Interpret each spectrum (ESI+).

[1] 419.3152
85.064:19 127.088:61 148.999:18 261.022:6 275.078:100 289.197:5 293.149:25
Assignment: Best ion formula, uncertain: C26H43O4+. A better scan would help confirm this. Some main peaks are unassigned, so the spectrum may be mixed. tR 13.6 min.

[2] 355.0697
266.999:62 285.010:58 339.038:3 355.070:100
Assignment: Reads as siloxane background ion. tR 13.7 min.

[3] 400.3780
129.091:28[C7H13O2+] 298.311:29[C19H40NO+] 400.379:100[C24H50NO3+ precursor]
Assignment: Best ion formula, uncertain: C24H50NO3+. tR 13.8 min.

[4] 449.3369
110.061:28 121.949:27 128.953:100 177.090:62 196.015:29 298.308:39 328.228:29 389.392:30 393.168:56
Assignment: Best ion formula, uncertain: C26H45N2O4+. A better scan would help confirm this. tR 13.9 min.

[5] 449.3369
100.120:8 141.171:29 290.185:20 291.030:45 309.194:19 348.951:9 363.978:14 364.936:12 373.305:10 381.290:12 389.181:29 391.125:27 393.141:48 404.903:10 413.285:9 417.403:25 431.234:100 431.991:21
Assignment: Best ion formula, uncertain: C26H45N2O4+. A better scan would help confirm this. Some main peaks are unassigned, so the spectrum may be mixed. tR 13.9 min.

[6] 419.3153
149.023:100[C8H5O3+]
Assignment: Likely formula C26H42O4 ([M+H]+, ion C26H43O4+). Likely class: Benzene and substituted derivatives. tR 13.9 min.
Structure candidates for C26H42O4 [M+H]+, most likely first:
  Diisononyl phthalate, CC(C)CCCCCCOC(=O)c1ccccc1C(=O)OCCCCCCC(C)C: 30%
  Dinonyl phthalate, CCCCCCCCCOC(=O)c1ccccc1C(=O)OCCCCCCCCC: 5%
  CCCCC(C)COC(=O)c1ccccc1C(=O)OCCC(C)CC(C)CCCC: 5%
  Octyl decyl phthalate, CCCCCCCCCCOC(=O)c1ccccc1C(=O)OCCCCCCCC: 4%
  2-O-butan-2-yl 1-O-tetradecyl benzene-1,2-dicarboxylate, CCCCCCCCCCCCCCOC(=O)c1ccccc1C(=O)OC(C)CC: 4%
  other: 52%

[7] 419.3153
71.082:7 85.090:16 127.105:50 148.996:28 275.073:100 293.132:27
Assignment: Best ion formula, uncertain: C26H43O4+. A better scan would help confirm this. Some main peaks are unassigned, so the spectrum may be mixed. tR 13.9 min.

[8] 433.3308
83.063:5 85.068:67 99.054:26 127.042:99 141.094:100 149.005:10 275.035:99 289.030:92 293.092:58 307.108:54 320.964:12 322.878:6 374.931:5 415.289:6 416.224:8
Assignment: Best ion formula, uncertain: C27H45O4+. A better scan would help confirm this. Some main peaks are unassigned, so the spectrum may be mixed. tR 13.9 min.

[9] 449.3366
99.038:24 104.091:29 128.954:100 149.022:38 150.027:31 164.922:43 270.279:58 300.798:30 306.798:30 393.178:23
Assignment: Best ion formula, uncertain: C26H45N2O4+. A better scan would help confirm this. tR 14.1 min.

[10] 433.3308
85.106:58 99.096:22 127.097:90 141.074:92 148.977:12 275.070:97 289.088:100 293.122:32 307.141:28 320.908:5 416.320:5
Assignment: Best ion formula, uncertain: C27H45O4+. A better scan would help confirm this. Some main peaks are unassigned, so the spectrum may be mixed. tR 14.2 min.

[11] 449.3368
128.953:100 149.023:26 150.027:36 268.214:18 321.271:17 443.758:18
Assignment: Best ion formula, uncertain: C26H45N2O4+. A better scan would help confirm this. tR 14.2 min.

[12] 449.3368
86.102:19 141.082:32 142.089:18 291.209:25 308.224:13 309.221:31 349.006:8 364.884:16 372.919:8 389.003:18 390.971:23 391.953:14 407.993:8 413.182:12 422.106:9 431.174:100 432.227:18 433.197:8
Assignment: Best ion formula, uncertain: C26H45N2O4+. A better scan would help confirm this. Some main peaks are unassigned, so the spectrum may be mixed. tR 14.2 min.

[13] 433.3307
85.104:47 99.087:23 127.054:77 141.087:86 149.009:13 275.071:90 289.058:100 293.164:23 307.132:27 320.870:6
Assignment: Best ion formula, uncertain: C27H45O4+. A better scan would help confirm this. Some main peaks are unassigned, so the spectrum may be mixed. tR 14.3 min.

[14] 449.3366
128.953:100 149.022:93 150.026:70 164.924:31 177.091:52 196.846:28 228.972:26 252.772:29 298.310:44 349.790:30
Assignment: Best ion formula, uncertain: C26H45N2O4+. A better scan would help confirm this. tR 14.4 min.

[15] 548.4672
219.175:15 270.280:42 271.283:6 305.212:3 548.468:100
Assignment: Candidate ion formulas, none certain: C34H62NO4+, score 0.65. Under C34H62NO4+: assigned ions: 305.212 C19H29O3+, 270.280 C17H36NO+, 219.175 C15H23O+. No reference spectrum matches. tR 14.6 min.

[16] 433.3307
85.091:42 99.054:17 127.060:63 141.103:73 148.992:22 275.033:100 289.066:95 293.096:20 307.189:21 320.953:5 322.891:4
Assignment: Best ion formula, uncertain: C27H45O4+. A better scan would help confirm this. Some main peaks are unassigned, so the spectrum may be mixed. tR 14.7 min.

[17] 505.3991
128.953:16 133.085:9 164.920:16 203.082:8[C11H11N2O2+] 299.886:7 329.244:10[C17H33N2O4+] 350.378:100[C24H48N+] 351.381:59 363.200:7
Assignment: Best ion formula, uncertain: C30H53N2O4+. A better scan would help confirm this. tR 14.7 min.
Structure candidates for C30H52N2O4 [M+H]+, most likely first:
  N-epsilon-Lithocholyllysine, CC(CCC(=O)NCCCCC(N)C(=O)O)C1CCC2C3CCC4CC(O)CCC4(C)C3CCC12C: 10%
  other: 90%

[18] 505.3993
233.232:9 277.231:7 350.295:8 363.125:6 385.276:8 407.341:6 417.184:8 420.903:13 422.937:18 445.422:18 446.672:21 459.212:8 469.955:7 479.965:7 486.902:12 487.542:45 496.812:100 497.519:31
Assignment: Best ion formula, uncertain: C30H53N2O4+. A better scan would help confirm this. Some main peaks are unassigned, so the spectrum may be mixed. tR 14.8 min.

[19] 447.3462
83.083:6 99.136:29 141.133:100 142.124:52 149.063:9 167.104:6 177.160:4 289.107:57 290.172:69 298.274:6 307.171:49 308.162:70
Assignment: Best ion formula, uncertain: C28H47O4+. A better scan would help confirm this. Some main peaks are unassigned, so the spectrum may be mixed. tR 14.9 min.

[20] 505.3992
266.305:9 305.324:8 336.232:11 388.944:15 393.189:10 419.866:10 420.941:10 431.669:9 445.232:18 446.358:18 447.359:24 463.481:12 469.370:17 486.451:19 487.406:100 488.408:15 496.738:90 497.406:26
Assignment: Best ion formula, uncertain: C30H53N2O4+. A better scan would help confirm this. Some main peaks are unassigned, so the spectrum may be mixed. tR 15.0 min.

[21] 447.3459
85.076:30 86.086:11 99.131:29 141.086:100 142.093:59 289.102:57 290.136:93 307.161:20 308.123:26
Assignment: Best ion formula, uncertain: C28H47O4+. A better scan would help confirm this. Some main peaks are unassigned, so the spectrum may be mixed. tR 15.2 min.

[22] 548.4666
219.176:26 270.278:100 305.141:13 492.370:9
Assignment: Candidate ion formulas, none certain: C34H62NO4+, score 0.43. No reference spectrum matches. tR 15.2 min.

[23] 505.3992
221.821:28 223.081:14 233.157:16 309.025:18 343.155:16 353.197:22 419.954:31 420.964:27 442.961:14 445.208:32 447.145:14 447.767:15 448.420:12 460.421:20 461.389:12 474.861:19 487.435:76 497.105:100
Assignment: Reads as siloxane background ion. A better scan would help confirm this. tR 15.4 min.

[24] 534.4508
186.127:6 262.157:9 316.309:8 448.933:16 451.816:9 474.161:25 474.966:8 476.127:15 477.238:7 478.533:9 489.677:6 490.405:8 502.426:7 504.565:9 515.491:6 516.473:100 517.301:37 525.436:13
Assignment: Best ion formula, uncertain: C33H60NO4+. A better scan would help confirm this. Some main peaks are unassigned, so the spectrum may be mixed. tR 15.5 min.

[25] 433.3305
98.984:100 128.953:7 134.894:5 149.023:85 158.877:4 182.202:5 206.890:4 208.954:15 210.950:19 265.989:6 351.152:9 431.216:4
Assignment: Best ion formula, uncertain: C27H45O4+. Some main peaks are unassigned, so the spectrum may be mixed. tR 15.5 min.

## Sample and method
Sample origin: Homo sapiens
Study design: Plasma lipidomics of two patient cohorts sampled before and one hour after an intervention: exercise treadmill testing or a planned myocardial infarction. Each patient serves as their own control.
Extract: modified Folch chloroform/methanol
Method: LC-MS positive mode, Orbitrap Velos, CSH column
Material: plasma
Title: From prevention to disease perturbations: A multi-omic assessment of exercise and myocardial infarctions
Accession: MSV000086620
